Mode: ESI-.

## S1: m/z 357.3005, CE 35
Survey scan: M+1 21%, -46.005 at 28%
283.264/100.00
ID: Composition C21H41O4-; not identified further. This scan alone may not settle the call. RT 1.5 min.
Fragment ions: m/z 283.264 C18H35O2- (loss of C3H6O2)

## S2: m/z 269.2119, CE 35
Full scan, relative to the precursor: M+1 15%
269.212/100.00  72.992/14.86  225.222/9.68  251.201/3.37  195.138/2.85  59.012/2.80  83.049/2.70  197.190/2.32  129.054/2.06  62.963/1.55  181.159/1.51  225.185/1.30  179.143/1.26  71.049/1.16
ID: Tentative composition C16H29O3-. RT 1.6 min.

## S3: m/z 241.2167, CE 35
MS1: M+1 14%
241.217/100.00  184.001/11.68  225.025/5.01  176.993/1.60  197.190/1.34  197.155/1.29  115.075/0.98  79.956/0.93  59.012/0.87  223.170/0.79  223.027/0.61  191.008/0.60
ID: Tentative composition C15H29O2-. RT 1.6 min.

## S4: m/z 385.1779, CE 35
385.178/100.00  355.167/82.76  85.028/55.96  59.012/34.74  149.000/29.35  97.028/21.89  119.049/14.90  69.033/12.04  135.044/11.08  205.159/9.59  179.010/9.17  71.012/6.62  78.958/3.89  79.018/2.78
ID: Likely metal adduct ion. The spectrum may be mixed. RT 1.6 min.

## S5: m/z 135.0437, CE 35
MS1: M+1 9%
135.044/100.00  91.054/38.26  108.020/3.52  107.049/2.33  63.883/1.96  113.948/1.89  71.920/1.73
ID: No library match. Formula: undetermined. Precursor loses CO2 to 91.054. Fragments with one fitting formula: 108.020 C4H2N3O-. RT 1.7 min.

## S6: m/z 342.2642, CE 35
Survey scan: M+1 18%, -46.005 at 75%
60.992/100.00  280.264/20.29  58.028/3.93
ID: Composition C19H36NO4-; not identified further. Another ion of the same compound would help confirm this. RT 1.8 min.

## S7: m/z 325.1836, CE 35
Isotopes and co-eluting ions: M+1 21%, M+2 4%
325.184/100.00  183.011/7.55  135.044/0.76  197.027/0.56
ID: Tentative composition C18H29O3S-. RT 1.8 min.

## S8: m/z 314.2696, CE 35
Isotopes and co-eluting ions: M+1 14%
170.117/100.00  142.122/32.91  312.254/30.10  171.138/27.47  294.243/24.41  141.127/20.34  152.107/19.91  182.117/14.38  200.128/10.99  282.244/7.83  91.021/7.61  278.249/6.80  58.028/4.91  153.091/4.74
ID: Composition C18H36NO3-; not identified further. RT 1.8 min.

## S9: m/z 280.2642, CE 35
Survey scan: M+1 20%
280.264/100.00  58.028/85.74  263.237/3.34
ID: Tentative composition C18H34NO-. RT 1.9 min.

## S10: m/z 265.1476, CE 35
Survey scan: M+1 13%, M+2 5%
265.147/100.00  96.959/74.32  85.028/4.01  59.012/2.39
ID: Tentative composition C12H25O4S-. The call may need more than this one scan. RT 1.9 min.

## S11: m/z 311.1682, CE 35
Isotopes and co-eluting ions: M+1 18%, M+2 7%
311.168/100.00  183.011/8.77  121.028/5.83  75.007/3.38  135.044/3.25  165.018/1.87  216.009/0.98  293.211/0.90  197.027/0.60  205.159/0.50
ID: Tentative composition C17H27O3S-. This scan alone may not settle the call. RT 1.9 min.

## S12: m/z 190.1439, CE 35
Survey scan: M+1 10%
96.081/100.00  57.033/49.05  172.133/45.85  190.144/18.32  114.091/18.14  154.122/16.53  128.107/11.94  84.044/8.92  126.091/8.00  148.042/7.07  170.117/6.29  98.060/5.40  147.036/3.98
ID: Composition C9H20NO3-; not identified further. RT 2.0 min.

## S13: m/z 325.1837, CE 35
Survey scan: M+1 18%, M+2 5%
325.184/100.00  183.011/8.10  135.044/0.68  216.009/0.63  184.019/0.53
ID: Composition C18H29O3S-; not identified further. This scan alone may not settle the call. RT 2.2 min.

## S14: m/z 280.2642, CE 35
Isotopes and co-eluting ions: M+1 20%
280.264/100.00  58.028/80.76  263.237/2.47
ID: Composition C18H34NO-; not identified further. RT 2.2 min.

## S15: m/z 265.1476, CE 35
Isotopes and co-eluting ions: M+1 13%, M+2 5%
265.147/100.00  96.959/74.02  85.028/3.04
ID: Tentative composition C12H25O4S-. The call may need more than this one scan. RT 2.3 min.

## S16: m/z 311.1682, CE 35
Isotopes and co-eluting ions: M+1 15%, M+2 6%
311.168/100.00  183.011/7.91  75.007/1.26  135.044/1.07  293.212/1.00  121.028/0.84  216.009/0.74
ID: Composition C17H27O3S-; not identified further. This scan alone may not settle the call. RT 2.3 min.

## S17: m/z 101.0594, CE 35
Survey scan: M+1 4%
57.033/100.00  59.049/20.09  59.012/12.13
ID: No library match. Formula: undetermined. Precursor loses C2H2O to 59.049, C3H6 to 59.012. RT 2.4 min.

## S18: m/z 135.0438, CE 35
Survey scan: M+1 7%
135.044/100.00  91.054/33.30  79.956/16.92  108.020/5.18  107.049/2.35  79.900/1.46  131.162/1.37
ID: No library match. Formula: undetermined. Precursor loses CO2 to 91.054. Fragments with one fitting formula: 108.020 C4H2N3O-. RT 2.5 min.

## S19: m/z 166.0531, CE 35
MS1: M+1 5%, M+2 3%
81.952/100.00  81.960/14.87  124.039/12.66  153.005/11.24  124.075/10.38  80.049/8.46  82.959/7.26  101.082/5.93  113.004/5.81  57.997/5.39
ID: Likely inorganic or metal-containing ion. RT 2.5 min.

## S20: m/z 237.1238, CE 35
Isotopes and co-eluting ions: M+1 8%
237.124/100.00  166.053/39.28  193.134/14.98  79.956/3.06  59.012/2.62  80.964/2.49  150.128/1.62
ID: Tentative composition C12H17N2O3-. This scan alone may not settle the call. RT 2.5 min.

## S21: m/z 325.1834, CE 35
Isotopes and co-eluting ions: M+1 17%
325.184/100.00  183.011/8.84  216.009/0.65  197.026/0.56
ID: Composition C18H29O3S-; not identified further. This scan alone may not settle the call. RT 2.6 min.

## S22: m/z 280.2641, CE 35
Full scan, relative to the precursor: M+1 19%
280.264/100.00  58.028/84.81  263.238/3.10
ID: Tentative composition C18H34NO-. RT 2.6 min.

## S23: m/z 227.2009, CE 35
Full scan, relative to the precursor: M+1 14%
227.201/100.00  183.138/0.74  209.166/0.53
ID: Tentative composition C14H27O2-. This scan alone may not settle the call. RT 2.7 min.

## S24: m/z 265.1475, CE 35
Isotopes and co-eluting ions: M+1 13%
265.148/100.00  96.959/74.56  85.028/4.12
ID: Tentative composition C12H25O4S-. The call may need more than this one scan. RT 2.7 min.

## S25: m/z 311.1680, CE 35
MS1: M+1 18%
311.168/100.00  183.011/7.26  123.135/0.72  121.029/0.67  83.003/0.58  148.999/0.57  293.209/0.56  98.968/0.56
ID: Tentative composition C17H27O3S-. This scan alone may not settle the call. RT 2.8 min.

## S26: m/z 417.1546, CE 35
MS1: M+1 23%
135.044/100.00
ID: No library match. Tentative formulas, best first: C16H26N4O7P- 0.11. RT 2.9 min.

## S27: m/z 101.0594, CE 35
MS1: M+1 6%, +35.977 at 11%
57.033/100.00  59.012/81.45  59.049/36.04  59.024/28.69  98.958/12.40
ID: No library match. Formula: undetermined. Precursor loses C2H2O to 59.049, C3H6 to 59.012. RT 2.9 min.

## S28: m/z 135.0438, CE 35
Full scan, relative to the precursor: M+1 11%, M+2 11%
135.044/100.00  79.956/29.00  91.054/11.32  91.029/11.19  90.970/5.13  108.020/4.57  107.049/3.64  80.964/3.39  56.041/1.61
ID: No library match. Formula: undetermined. Precursor loses CO to 107.049, CO2 to 91.054. Fragments with one fitting formula: 108.020 C4H2N3O-. RT 2.9 min.

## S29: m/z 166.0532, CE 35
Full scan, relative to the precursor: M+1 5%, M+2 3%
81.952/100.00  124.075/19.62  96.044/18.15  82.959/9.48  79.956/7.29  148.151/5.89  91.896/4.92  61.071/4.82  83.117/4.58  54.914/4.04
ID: Likely inorganic or metal-containing ion. RT 3.0 min.

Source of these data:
Sample origin: Mus musculus
Acquired on: Thermo Q Exactive Orbitrap
Study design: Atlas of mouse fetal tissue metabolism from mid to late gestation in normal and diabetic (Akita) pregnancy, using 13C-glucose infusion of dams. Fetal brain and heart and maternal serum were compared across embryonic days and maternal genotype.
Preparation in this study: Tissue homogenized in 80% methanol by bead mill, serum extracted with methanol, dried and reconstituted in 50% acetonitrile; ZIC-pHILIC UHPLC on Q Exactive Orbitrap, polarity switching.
Health: diabetic pregnancy (hyperglycemic)
Genotype: Akita diabetic dam
Time: embryonic day 12
Treatment: 13C-glucose infusion of dam for 3 hours
Material: fetal heart
Title: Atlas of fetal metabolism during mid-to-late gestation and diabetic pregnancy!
